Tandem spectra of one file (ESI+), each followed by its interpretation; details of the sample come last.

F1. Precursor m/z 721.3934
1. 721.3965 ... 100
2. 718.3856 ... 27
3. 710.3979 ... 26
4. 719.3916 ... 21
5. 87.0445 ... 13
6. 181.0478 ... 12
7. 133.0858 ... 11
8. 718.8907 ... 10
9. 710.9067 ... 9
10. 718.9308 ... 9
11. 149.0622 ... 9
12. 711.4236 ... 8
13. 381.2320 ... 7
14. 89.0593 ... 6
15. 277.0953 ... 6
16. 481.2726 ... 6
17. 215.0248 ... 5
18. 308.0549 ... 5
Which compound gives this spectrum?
Small ions: 133.0858 C6H13O3+, 87.0445 C4H7O2+. Retention time: 202 s.

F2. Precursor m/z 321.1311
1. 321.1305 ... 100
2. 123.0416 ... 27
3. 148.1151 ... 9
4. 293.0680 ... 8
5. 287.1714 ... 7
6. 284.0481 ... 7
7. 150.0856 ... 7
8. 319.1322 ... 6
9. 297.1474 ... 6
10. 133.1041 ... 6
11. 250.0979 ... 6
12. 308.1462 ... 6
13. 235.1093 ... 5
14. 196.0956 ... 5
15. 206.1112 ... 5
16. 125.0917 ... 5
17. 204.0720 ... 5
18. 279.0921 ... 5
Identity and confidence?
Ion formula probably C15H22NaO6+. Retention time: 207 s.

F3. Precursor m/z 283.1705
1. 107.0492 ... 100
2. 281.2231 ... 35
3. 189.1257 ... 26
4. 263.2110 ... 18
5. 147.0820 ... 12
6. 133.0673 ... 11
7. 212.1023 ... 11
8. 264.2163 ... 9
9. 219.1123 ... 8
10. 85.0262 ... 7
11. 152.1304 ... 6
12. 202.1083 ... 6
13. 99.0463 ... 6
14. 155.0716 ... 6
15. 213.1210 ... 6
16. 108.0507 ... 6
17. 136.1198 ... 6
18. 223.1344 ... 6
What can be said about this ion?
Ion formula probably C19H23O2+. A better scan would help confirm this. Retention time: 208 s.

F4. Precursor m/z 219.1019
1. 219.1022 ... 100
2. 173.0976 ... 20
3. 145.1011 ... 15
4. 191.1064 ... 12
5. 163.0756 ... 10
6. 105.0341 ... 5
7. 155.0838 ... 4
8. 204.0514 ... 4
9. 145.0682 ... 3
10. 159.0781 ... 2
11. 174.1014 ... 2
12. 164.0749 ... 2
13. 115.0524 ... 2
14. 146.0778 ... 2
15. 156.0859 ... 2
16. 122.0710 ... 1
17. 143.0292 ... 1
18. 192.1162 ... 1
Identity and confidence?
Mass differences fit CO to 191.1064, C2H2O3 to 145.1011. The ion is C13H15O3+. A better scan would help confirm this. Retention time: 207 s.
Chance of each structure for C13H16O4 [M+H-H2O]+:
  Ibuprofen carboxy acid, CC(Cc1ccc(C(C)C(=O)O)cc1)C(=O)O (23%)
  other (77%)

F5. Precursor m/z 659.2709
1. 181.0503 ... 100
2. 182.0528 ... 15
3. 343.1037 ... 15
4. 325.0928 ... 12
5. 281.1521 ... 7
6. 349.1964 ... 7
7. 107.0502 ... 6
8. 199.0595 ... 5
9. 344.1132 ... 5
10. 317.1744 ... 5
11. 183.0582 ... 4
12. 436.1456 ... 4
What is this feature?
Likely formula C34H42O13 ([M+H]+, ion C34H43O13+). A better scan would help confirm this. Retention time: 209 s.

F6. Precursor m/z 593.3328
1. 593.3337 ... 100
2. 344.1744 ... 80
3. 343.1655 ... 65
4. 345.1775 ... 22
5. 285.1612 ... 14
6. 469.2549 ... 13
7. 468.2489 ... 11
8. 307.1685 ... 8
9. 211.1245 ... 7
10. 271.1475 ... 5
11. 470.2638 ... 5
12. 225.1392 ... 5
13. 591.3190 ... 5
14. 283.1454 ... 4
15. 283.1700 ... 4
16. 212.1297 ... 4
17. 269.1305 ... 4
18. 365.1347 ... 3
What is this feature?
Fragment formulas: 468.2489 C26H34N3O5+, 343.1655 C19H23N2O4+, 271.1475 C21H19+. Likely formula C33H44N4O6 ([M+H]+, ion C33H45N4O6+). Likely class: Tetrapyrroles and derivatives. Retention time: 209 s.
Chance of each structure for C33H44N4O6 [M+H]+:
  CCC1=C(C)C(=O)NC1CC1=NC(=Cc2[nH]c(CC3NC(=O)C(CC)C3C)c(C)c2CCC(=O)O)C(CCC(=O)O)=C1C (in silico) (12%)
  CCC=C(C)C(Cc1[nH]c(C=C2N=C(CC3NC(=O)C(C)=C3CC)C(C)=C2CCC(=O)O)c(CCC(=O)O)c1C)NC=O (4%)
  other (84%)

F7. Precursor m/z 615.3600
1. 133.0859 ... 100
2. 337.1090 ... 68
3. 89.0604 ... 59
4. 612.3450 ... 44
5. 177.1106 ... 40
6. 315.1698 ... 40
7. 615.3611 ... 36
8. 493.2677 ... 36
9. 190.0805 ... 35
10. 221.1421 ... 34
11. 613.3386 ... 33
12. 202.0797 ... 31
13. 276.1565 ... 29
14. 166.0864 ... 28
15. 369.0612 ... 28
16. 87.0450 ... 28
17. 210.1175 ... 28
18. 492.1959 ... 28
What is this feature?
Ion formula probably C28H55O14+. The call may need more than this one scan. Retention time: 210 s.

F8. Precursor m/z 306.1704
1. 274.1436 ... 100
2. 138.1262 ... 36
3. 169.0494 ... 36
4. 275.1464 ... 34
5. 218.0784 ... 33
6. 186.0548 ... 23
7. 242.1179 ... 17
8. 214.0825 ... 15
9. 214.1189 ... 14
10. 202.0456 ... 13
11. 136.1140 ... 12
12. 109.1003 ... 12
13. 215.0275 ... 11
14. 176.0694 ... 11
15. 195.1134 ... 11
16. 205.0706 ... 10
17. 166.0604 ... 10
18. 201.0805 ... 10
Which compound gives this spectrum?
Mass differences fit CH4O to 274.1436. Ion formula probably C17H24NO4+. A better scan would help confirm this. Retention time: 202 s.

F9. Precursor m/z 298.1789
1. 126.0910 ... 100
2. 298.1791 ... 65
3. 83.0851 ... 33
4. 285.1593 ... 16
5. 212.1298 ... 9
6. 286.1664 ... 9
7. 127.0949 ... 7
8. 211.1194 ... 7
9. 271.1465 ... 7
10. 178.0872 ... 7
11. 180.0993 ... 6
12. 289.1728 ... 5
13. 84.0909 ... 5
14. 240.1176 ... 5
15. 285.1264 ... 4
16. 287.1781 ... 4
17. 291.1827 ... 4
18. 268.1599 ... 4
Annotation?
Ion formula probably C17H25NNaO2+. A better scan would help confirm this. Retention time: 210 s.
Chance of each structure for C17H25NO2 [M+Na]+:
  Menthyl anthranilate, CC1CCC(C(C)C)C(OC(=O)c2ccccc2N)C1 (13%)
  other (87%)

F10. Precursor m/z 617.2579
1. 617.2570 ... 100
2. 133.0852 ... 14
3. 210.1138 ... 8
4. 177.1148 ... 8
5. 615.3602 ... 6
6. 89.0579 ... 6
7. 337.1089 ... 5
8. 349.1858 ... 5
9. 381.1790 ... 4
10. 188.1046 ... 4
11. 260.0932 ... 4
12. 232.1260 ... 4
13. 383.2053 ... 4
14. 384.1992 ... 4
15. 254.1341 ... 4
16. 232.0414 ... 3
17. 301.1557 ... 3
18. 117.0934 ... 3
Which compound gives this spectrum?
Ion formula probably C30H42NaO12+. A better scan would help confirm this. Retention time: 208 s.

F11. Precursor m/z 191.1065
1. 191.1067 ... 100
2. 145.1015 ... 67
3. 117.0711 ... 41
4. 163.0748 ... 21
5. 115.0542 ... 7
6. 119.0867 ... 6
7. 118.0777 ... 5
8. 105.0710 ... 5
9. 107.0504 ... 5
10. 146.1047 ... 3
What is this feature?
Mass differences fit C2H4 to 163.0748, CH2O2 to 145.1015. Likely formula C12H14O2 ([M+H]+, ion C12H15O2+). A better scan would help confirm this. Retention time: 208 s.

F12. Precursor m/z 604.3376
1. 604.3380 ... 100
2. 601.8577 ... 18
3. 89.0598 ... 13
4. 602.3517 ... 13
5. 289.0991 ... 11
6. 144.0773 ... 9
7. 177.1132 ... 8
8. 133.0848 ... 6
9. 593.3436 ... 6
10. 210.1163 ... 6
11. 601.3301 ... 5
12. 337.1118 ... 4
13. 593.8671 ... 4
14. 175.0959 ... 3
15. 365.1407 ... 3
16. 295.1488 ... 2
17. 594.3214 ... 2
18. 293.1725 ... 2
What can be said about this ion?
Small ions: 144.0773 C5H10N3O2+, 89.0598 C4H9O2+. Retention time: 207 s.

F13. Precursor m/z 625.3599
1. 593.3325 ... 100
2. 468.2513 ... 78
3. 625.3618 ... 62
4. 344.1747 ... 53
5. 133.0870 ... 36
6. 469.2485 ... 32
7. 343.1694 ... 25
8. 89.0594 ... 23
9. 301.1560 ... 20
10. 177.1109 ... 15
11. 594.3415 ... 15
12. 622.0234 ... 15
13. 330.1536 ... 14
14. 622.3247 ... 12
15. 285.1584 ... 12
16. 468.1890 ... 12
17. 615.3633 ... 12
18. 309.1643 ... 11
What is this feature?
Mass differences fit CH4O to 593.3325. Likely formula C34H48N4O7 ([M+H]+, ion C34H49N4O7+). Likely class: Tetrapyrroles and derivatives. A better scan would help confirm this. Retention time: 209 s.

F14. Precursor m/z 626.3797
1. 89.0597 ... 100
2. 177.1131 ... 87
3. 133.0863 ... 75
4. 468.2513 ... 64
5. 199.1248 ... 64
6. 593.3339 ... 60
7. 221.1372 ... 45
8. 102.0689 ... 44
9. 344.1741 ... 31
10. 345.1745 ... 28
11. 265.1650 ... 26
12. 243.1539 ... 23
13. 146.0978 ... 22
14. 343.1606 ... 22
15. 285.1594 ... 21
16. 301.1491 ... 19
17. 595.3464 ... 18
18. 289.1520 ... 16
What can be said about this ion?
Small ions: 133.0863 C6H13O3+, 89.0597 C4H9O2+. Retention time: 210 s.

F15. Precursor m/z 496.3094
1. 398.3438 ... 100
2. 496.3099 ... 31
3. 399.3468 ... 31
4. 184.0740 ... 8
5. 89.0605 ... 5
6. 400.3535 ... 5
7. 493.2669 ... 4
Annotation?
Ion formula probably C27H46NO5S+. Retention time: 206 s.

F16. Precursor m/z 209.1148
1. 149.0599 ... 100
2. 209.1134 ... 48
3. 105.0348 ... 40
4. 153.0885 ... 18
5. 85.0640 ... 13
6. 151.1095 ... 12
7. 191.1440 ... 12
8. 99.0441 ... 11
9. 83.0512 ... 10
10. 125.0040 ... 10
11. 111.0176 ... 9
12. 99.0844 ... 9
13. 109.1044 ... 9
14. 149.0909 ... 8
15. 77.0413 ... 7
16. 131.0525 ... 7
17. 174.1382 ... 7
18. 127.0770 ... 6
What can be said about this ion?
Ion formula probably C10H18NaO3+. A better scan would help confirm this. Retention time: 204 s.

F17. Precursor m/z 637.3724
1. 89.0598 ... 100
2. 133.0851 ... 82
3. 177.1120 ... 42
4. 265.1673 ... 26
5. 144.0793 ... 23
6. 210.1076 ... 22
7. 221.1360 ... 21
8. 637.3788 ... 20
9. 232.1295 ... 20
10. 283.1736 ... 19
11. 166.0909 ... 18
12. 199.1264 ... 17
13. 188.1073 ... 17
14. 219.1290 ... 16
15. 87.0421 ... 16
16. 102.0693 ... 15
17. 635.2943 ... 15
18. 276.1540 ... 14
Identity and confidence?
Ion formula probably C36H54NaO8+. A better scan would help confirm this. Retention time: 210 s.

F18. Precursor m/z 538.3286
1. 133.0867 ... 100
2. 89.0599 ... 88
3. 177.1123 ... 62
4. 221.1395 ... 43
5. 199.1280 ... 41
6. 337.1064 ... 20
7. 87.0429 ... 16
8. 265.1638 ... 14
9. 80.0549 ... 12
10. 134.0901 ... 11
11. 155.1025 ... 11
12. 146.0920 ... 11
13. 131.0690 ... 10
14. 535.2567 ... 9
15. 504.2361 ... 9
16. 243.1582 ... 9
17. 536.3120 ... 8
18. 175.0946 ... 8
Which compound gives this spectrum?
Small ions: 89.0599 C4H9O2+. Retention time: 203 s.

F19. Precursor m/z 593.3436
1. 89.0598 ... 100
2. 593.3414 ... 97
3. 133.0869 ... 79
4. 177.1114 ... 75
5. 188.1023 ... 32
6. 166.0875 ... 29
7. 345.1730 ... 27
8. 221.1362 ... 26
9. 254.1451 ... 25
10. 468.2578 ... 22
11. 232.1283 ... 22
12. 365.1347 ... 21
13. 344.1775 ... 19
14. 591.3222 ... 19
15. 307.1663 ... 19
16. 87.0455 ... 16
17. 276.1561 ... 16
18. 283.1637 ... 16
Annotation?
Small ions: 89.0598 C4H9O2+. Retention time: 207 s.

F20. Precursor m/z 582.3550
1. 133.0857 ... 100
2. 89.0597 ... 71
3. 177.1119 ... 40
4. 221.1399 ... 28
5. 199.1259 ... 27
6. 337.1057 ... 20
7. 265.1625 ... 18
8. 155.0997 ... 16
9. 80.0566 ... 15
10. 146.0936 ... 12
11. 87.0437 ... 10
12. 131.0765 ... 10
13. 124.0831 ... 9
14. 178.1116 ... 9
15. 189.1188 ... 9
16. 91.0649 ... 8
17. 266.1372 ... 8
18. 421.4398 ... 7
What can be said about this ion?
Small ions: 133.0857 C6H13O3+, 89.0597 C4H9O2+, 87.0437 C4H7O2+. Retention time: 207 s.

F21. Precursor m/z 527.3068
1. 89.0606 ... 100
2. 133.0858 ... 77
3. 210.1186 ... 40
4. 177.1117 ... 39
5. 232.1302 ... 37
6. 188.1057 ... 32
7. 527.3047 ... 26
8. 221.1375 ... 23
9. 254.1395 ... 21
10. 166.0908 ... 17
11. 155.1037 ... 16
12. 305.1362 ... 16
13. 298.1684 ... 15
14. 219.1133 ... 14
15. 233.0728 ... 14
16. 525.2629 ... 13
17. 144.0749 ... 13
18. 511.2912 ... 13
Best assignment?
Ion formula probably C24H47O12+. A better scan would help confirm this. Retention time: 201 s.

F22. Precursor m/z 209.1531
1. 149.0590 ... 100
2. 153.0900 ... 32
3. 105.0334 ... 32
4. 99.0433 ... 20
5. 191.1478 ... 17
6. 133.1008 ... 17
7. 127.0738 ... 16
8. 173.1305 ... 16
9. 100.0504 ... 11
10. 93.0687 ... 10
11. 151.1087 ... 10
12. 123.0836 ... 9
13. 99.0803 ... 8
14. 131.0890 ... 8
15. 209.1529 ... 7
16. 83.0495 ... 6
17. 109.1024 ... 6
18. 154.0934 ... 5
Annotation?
Mass differences fit C4H8 to 153.0900. The ion is C13H21O2+. A better scan would help confirm this. Much of the strong signal is not assigned to this ion. Retention time: 201 s.

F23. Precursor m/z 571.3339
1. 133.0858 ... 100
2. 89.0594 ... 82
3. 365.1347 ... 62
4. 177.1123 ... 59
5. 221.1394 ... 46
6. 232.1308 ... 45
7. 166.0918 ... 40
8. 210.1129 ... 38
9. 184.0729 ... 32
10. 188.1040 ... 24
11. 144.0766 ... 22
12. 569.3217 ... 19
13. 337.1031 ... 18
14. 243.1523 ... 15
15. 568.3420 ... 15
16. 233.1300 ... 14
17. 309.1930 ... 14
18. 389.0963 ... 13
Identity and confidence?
Small ions: 144.0766 C5H10N3O2+, 133.0858 C6H13O3+, 89.0594 C4H9O2+. Retention time: 204 s.

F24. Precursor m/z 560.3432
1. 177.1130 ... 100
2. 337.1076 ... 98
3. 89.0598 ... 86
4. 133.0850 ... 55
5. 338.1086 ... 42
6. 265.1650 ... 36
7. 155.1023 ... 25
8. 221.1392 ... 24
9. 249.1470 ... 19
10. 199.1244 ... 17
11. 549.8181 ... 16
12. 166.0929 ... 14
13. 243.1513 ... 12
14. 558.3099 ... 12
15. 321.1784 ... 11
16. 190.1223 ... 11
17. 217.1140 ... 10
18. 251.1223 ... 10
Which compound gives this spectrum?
Fragments: 265.1650 C12H25O6+, 221.1392 C10H21O5+, 177.1130 C8H17O4+, 89.0598 C4H9O2+. Ion formula probably C28H50NO10+. Retention time: 204 s.

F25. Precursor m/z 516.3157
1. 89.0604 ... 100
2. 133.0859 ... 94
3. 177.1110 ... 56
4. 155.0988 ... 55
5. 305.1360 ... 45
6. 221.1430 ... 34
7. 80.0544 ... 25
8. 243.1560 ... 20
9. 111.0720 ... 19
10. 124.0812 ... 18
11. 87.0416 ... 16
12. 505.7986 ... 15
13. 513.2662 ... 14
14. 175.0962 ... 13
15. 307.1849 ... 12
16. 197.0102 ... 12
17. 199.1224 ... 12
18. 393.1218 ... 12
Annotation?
Ion formula probably C26H46NO9+. A better scan would help confirm this. Retention time: 201 s.

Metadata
Source: Homo sapiens
Instrument: maXis
Sample: material: feces
Title: Danone fermentation study
